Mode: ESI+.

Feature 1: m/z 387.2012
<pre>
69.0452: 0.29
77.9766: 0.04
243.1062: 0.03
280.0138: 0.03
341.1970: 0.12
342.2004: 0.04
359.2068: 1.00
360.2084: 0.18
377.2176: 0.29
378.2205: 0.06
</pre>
Precursor loses CO to 359.2068, CH2O2 to 341.1970. Low-mass fragments fit 69.0452 C3H5N2+. No confident formula. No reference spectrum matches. Retention time: 21.3 min.

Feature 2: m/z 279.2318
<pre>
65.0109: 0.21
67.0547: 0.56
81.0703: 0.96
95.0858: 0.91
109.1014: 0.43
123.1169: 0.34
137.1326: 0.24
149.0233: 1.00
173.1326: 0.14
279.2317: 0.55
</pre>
The ion is C18H31O2+. Retention time: 21.3 min.
Annotated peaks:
- m/z 67.0547 C5H7+
- m/z 81.0703 C6H9+
- m/z 95.0858 C7H11+
- m/z 109.1014 C8H13+
- m/z 123.1169 C9H15+
- m/z 137.1326 C10H17+
- m/z 279.2317 C18H31O2+ (precursor)

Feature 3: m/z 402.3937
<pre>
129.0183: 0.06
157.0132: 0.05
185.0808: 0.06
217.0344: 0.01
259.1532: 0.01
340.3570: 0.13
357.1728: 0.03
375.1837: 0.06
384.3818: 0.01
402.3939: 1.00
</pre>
Low-mass fragments fit 129.0183 C5H5O4+. No confident formula. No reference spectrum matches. Retention time: 21.3 min.

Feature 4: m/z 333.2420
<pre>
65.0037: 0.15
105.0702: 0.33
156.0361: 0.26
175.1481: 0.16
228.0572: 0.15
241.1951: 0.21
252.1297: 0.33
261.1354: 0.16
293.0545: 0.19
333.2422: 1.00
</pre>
The ion is C21H33O3+. Retention time: 21.4 min.
Annotated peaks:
- m/z 105.0702 C8H9+
- m/z 175.1481 C13H19+
- m/z 241.1951 C18H25+
- m/z 333.2422 C21H33O3+ (precursor)

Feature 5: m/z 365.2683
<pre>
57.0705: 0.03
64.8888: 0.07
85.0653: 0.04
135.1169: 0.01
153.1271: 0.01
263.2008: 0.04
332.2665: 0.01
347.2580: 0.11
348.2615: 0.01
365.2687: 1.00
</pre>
Likely formula C22H36O4 ([M+H]+, ion C22H37O4+). Retention time: 21.4 min.
Annotated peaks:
- m/z 57.0705 C4H9+
- m/z 85.0653 C5H9O+
- m/z 135.1169 C10H15+
- m/z 153.1271 C10H17O+
- m/z 263.2008 C17H27O2+
- m/z 347.2580 C22H35O3+
- m/z 365.2687 C22H37O4+ (precursor)

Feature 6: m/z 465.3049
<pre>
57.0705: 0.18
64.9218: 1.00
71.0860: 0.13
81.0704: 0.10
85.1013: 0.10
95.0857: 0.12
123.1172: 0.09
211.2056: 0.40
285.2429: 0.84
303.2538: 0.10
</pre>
Best ion formula, uncertain: C23H45O9+. Retention time: 21.4 min.
Annotated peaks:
- m/z 57.0705 C4H9+
- m/z 71.0860 C5H11+
- m/z 81.0704 C6H9+
- m/z 85.1013 C6H13+
- m/z 95.0857 C7H11+
- m/z 123.1172 C9H15+
- m/z 211.2056 C14H27O+
- m/z 285.2429 C17H33O3+
- m/z 303.2538 C17H35O4+

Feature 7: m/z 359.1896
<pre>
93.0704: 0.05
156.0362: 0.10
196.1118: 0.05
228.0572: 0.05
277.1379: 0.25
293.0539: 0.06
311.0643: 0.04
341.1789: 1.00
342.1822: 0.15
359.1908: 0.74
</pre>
Precursor loses H2O to 341.1789. Low-mass fragments fit 93.0704 C7H9+. Ranked ion formulas (unconfirmed): C19H27N4OS+ (54% of fragment height). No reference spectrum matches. Retention time: 21.7 min.

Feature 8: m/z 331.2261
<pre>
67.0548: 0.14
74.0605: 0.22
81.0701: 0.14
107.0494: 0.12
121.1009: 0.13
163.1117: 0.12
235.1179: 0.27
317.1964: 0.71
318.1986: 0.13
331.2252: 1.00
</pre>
Low-mass fragments fit 163.1117 C11H15O+, 121.1009 C9H13+, 107.0494 C7H7O+, 81.0701 C6H9+, 74.0605 C3H8NO+, 67.0548 C5H7+. No confident formula. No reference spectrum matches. Retention time: 21.7 min.

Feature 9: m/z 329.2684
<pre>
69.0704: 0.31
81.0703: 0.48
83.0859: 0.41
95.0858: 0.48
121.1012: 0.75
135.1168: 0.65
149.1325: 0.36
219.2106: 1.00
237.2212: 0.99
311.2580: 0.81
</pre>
Likely the lipid MG 16:1 (C19H36O4, [M+H]+). Retention time: 21.7 min.
Annotated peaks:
- m/z 69.0704 C5H9+
- m/z 81.0703 C6H9+
- m/z 83.0859 C6H11+
- m/z 95.0858 C7H11+
- m/z 121.1012 C9H13+
- m/z 135.1168 C10H15+
- m/z 149.1325 C11H17+
- m/z 219.2106 C16H27+
- m/z 237.2212 C16H29O+
- m/z 311.2580 C19H35O3+

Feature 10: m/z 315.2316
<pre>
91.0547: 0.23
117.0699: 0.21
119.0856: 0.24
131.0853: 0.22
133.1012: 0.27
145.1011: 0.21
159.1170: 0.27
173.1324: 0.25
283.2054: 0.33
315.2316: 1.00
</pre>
A weak lead: FA 20:5;O methyl ester, C21H32O3, [M+H-H2O]+. Retention time: 21.8 min.
Annotated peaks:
- m/z 91.0547 C7H7+
- m/z 117.0699 C9H9+
- m/z 119.0856 C9H11+
- m/z 131.0853 C10H11+
- m/z 133.1012 C10H13+
- m/z 145.1011 C11H13+
- m/z 159.1170 C12H15+
- m/z 173.1324 C13H17+
- m/z 283.2054 C20H27O+
- m/z 315.2316 C21H31O2+ (precursor)

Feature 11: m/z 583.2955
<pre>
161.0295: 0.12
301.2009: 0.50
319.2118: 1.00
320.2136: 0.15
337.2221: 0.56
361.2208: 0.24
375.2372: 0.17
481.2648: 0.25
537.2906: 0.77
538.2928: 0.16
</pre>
Precursor loses CH2O2 to 537.2906. No confident formula. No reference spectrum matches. Retention time: 22.0 min.

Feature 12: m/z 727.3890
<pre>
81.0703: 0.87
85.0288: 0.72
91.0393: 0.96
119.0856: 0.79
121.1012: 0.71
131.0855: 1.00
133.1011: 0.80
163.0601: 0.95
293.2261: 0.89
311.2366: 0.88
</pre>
Best ion formula, uncertain: C37H59O14+. Another ion of the same compound would help confirm this. Retention time: 22.0 min.
Annotated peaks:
- m/z 81.0703 C6H9+
- m/z 85.0288 C4H5O2+
- m/z 91.0393 C3H7O3+
- m/z 119.0856 C9H11+
- m/z 121.1012 C9H13+
- m/z 131.0855 C10H11+
- m/z 133.1011 C10H13+
- m/z 163.0601 C6H11O5+
- m/z 293.2261 C22H29+
- m/z 311.2366 C22H31O+

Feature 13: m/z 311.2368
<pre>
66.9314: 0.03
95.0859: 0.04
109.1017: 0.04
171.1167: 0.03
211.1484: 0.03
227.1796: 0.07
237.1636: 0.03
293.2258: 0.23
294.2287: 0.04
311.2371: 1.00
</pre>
The ion is C22H31O+. Retention time: 22.0 min.
Annotated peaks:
- m/z 95.0859 C7H11+
- m/z 109.1017 C8H13+
- m/z 171.1167 C13H15+
- m/z 211.1484 C16H19+
- m/z 227.1796 C17H23+
- m/z 237.1636 C18H21+
- m/z 311.2371 C22H31O+ (precursor)

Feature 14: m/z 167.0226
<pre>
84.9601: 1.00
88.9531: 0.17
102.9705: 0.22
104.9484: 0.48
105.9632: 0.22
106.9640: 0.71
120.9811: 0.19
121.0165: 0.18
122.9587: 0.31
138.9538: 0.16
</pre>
Reads as inorganic or metal-containing ion. Retention time: 22.3 min.

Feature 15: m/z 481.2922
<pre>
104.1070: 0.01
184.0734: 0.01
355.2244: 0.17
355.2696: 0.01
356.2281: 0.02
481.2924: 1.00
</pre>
Best ion formula, uncertain: C28H42NaO5+. Retention time: 22.3 min.
Annotated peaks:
- m/z 355.2244 C21H32NaO3+
- m/z 481.2924 C28H42NaO5+ (precursor)
Candidates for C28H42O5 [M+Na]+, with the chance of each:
- Chaxine B, CC(C)C(C)C=CC(C)C1CCC2C(=CC(=O)OC3(C)CCC(O)CC3=O)C(=O)CCC21C: 0.14
- not listed: 0.86

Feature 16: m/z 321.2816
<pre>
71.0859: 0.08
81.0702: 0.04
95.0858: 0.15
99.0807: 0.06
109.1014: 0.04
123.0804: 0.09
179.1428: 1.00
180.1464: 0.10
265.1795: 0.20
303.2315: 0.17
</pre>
Best ion formula, uncertain: C17H38NO4+. The selected precursor is its M+1 isotope peak. Retention time: 22.4 min.

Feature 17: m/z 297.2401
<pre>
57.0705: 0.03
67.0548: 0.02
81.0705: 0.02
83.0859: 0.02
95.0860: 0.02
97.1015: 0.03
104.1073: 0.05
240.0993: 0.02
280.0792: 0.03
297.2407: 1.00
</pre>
The ion is C16H34NaO3+. Likely class: Organooxygen compounds. Another ion of the same compound would help confirm this. Retention time: 22.5 min.
Annotated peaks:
- m/z 57.0705 C4H9+
- m/z 67.0548 C5H7+
- m/z 81.0705 C6H9+
- m/z 83.0859 C6H11+
- m/z 95.0860 C7H11+
- m/z 97.1015 C7H13+
- m/z 297.2407 C16H34NaO3+ (precursor)

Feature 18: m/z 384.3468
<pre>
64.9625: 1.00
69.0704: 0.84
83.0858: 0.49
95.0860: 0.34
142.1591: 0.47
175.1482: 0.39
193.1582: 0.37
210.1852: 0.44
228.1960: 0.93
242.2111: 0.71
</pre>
Likely formula C23H45NO3 ([M+H]+, ion C23H46NO3+). Retention time: 22.6 min.
Annotated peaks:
- m/z 69.0704 C5H9+
- m/z 83.0858 C6H11+
- m/z 95.0860 C7H11+
- m/z 142.1591 C9H20N+
- m/z 175.1482 C13H19+
- m/z 193.1582 C13H21O+
- m/z 210.1852 C13H24NO+
- m/z 228.1960 C13H26NO2+
- m/z 242.2111 C14H28NO2+

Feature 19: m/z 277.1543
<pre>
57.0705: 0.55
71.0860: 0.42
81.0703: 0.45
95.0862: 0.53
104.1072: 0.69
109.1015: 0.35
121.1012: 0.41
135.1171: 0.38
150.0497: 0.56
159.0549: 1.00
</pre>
Low-mass fragments fit 135.1171 C10H15+, 121.1012 C9H13+, 109.1015 C8H13+, 104.1072 C5H14NO+, 95.0862 C7H11+, 81.0703 C6H9+, 71.0860 C5H11+, 57.0705 C4H9+. No confident formula. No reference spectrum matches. Retention time: 22.6 min.

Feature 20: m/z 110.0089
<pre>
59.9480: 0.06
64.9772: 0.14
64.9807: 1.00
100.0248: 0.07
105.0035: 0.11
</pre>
Reads as inorganic or metal-containing ion. Retention time: 22.6 min.

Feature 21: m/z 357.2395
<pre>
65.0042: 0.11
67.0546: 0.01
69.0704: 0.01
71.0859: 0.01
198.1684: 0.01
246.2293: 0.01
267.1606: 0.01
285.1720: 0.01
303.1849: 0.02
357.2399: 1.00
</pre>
The ion is C21H34NaO3+. Another ion of the same compound would help confirm this. Retention time: 22.8 min.

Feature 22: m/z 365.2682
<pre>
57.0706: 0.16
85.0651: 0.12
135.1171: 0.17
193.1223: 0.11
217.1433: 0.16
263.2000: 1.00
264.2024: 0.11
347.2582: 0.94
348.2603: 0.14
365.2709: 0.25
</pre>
Likely formula C22H36O4 ([M+H]+, ion C22H37O4+). Retention time: 22.9 min.
Annotated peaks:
- m/z 57.0706 C4H9+
- m/z 85.0651 C5H9O+
- m/z 135.1171 C10H15+
- m/z 193.1223 C12H17O2+
- m/z 217.1433 C11H21O4+
- m/z 347.2582 C22H35O3+
- m/z 365.2709 C22H37O4+ (precursor)

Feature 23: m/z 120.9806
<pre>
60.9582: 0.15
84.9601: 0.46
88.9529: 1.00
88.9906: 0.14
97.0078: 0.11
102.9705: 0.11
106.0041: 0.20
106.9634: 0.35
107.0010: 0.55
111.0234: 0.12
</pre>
Precursor loses H2O to 102.9705, 2 H2O to 84.9601. No confident formula. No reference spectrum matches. Retention time: 23.0 min.

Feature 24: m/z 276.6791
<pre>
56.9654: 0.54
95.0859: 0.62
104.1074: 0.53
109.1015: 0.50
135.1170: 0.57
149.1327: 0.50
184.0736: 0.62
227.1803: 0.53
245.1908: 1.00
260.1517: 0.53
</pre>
No confident formula. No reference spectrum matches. Retention time: 23.1 min.

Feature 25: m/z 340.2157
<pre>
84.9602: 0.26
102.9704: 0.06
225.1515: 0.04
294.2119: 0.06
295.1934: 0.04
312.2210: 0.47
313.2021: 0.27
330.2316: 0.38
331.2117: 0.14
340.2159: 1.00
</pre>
Precursor loses CO to 312.2210, CH2O2 to 294.2119. No confident formula. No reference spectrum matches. Retention time: 23.1 min.

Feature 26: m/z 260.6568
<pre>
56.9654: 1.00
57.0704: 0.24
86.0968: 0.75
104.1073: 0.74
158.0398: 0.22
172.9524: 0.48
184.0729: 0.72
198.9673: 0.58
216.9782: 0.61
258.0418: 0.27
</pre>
Low-mass fragments fit 57.0704 C4H9+. No confident formula. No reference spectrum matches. Retention time: 23.1 min.

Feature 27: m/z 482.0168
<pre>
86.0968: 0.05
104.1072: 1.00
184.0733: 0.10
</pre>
Low-mass fragments fit 104.1072 C5H14NO+, 86.0968 C5H12N+. Ranked ion formulas (unconfirmed): C11H17NO18P+ (100% of fragment height). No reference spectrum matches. Retention time: 23.2 min.

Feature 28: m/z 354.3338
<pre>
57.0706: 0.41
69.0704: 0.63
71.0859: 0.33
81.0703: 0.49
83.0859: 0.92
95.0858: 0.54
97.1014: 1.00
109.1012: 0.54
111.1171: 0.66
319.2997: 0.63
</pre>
Low-mass fragments fit 111.1171 C8H15+, 109.1012 C8H13+, 97.1014 C7H13+, 95.0858 C7H11+, 83.0859 C6H11+, 81.0703 C6H9+, 71.0859 C5H11+, 69.0704 C5H9+, 57.0706 C4H9+. No confident formula. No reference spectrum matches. Retention time: 23.2 min.

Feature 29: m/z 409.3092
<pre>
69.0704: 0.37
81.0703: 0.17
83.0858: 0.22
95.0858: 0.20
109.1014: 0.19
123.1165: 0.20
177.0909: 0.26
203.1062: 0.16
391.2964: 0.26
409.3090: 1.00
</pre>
Best ion formula, uncertain: C28H41O2+. Another ion of the same compound would help confirm this. Retention time: 23.5 min.
Annotated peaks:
- m/z 69.0704 C5H9+
- m/z 81.0703 C6H9+
- m/z 83.0858 C6H11+
- m/z 95.0858 C7H11+
- m/z 109.1014 C8H13+
- m/z 123.1165 C9H15+
- m/z 177.0909 C11H13O2+
- m/z 203.1062 C13H15O2+
- m/z 409.3090 C28H41O2+ (precursor)

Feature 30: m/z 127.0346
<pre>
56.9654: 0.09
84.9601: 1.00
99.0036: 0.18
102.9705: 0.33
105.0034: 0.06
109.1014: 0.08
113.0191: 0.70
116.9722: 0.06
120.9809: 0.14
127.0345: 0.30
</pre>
Precursor loses C2H4 to 99.0036. No confident formula. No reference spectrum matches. Retention time: 23.5 min.

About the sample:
Sample origin: Pavona decussata
Mass spectrometer: ThermoTM Q-ExactiveTM mass spectrometer
Preparation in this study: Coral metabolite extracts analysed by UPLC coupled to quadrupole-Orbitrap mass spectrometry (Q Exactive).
This injection: material: coral
Title: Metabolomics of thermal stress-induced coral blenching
